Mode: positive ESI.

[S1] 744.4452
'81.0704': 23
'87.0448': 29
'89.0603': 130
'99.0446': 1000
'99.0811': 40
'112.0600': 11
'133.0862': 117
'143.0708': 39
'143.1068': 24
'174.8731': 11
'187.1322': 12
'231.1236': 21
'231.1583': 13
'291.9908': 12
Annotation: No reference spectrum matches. No formula scored well. Low-mass fragments fit 99.0446 C5H7O2+, 89.0603 C4H9O2+. Retention time: 4.7 min.

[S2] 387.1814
'93.0709': 140 C7H9+
'95.0866': 136 C7H11+
'105.0709': 128 C8H9+
'119.0863': 140 C9H11+
'133.1018': 125 C10H13+
'135.0814': 157 C9H11O+
'145.1022': 175 C11H13+
'199.1125': 124 C14H15O+ (C8H12O5 lost)
'327.1604': 154 C20H23O4+ (C2H4O2 lost)
'327.1974': 131
'341.1766': 154 C21H25O4+ (CH2O2 lost)
'369.1741': 202
'369.2071': 246
'387.1797': 1000 precursor
Annotation: Tentative composition C22H27O6+. Estimated probability 0.83. Retention time: 4.7 min.

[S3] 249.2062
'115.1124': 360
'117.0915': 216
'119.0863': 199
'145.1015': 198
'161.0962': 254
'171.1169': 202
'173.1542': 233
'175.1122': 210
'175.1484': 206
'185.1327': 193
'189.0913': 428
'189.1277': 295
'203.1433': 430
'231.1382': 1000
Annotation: Tentative composition C13H29O4+. A better scan would help confirm this. Much of the strong signal is not assigned to this ion. Retention time: 4.7 min.

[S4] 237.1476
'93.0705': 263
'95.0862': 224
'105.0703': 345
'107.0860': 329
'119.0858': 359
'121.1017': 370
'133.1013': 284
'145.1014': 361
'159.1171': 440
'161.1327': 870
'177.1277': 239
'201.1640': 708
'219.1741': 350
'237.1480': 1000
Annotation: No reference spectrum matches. No formula scored well. Neutral losses: C2H4O2 to 177.1277. Low-mass fragments fit 161.1327 C12H17+, 159.1171 C12H15+, 145.1014 C11H13+, 133.1013 C10H13+, 121.1017 C9H13+, 119.0858 C9H11+, 107.0860 C8H11+, 105.0703 C8H9+, 95.0862 C7H11+, 93.0705 C7H9+. Retention time: 4.7 min.

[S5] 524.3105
'81.0706': 70 C6H9+
'87.0448': 39
'89.0604': 262 C4H9O2+
'99.0447': 1000 C5H7O2+
'99.0810': 63 C6H11O+
'121.1019': 19
'133.0862': 179 C6H13O3+
'143.0709': 37
'143.1072': 21
'177.1127': 39
'303.1811': 49 C15H27O6+
'313.1651': 65
'347.2068': 49 C17H31O7+ (C7H15NO4 lost)
'357.1905': 40
Annotation: Tentative composition C24H46NO11+. Estimated probability 0.53. Retention time: 4.7 min.

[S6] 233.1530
'111.0445': 222 C6H7O2+ (C9H14 lost)
'131.0860': 219 C10H11+ (C5H10O2 lost)
'133.1014': 150 C10H13+ (C5H8O2 lost)
'145.1013': 291 C11H13+ (C4H8O2 lost)
'147.1171': 152 C11H15+ (C4H6O2 lost)
'159.0808': 159 C11H11O+ (C4H10O lost)
'159.1170': 297 C12H15+ (C3H6O2 lost)
'171.1380': 714
'173.0967': 326 C12H13O+ (C3H8O lost)
'173.1332': 292 C13H17+ (C2H4O2 lost)
'175.1122': 172 C12H15O+ (C3H6O lost)
'187.1483': 369 C14H19+ (CH2O2 lost)
'215.1433': 275 C15H19O+ (H2O lost)
'233.1539': 1000 precursor
Annotation: The ion is C15H21O2+. Estimated probability 1.00. Retention time: 4.8 min.

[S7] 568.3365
'81.0706': 70 C6H9+
'83.0861': 20
'87.0446': 39
'89.0604': 315 C4H9O2+
'99.0447': 1000 C5H7O2+
'99.0811': 81 C6H11O+
'131.0704': 15
'133.0862': 126 C6H13O3+
'143.0703': 26
'153.0912': 16
'177.1125': 78 C8H17O4+
'195.1235': 16
'347.2067': 64 C17H31O7+
'357.1915': 107
Annotation: C26H50NO12+; most likely C26H46O12 as [M+NH4]+. No structure assigned. A better scan would help confirm this. Estimated probability 0.80. Retention time: 4.7 min.

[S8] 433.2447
'81.0705': 65 C6H9+
'83.0498': 161 C5H7O+
'97.0653': 77 C6H9O+
'101.0603': 290 C5H9O2+
'111.0445': 1000 C6H7O2+
'115.0757': 279 C6H11O2+
'129.0549': 520 C6H9O3+
'143.0705': 828 C7H11O3+
'147.0654': 177 C6H11O4+
'161.0810': 599 C7H13O4+
'183.1019': 242 C10H15O3+
'201.1122': 349 C10H17O4+
'215.1077': 51 C14H15O2+
'215.1279': 957 C11H19O4+
Annotation: C21H37O9+; most likely C21H36O9 as [M+H]+. No structure assigned. Estimated probability 0.73. Retention time: 4.9 min.

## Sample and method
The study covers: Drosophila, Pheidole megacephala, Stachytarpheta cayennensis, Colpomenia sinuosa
MS platform: Q Exactive
Extract: methanol (100%)
Method: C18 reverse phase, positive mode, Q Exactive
Latitude and longitude as deposited: 21.59 N, 157.96 W
Material: seawater dissolved organic matter
Study: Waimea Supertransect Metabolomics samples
